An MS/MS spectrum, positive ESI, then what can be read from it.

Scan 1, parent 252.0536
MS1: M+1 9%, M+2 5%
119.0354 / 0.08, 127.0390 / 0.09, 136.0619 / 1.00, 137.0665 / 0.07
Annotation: Small ions: 136.0619 C5H6N5+, 127.0390 C6H7O3+, 119.0354 C5H3N4+. tR 7.2 min. Energy setting: 53.

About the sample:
Mass spectrometer: Thermo Q Exactive Orbitrap
Run type: pooled QC
Method: MS/MS positive mode
Run details: material: Cultured cells; chromatography: HILIC; SeQuant ZIC-pHILIC (150 x 4.2 mm, 5 um)
Project: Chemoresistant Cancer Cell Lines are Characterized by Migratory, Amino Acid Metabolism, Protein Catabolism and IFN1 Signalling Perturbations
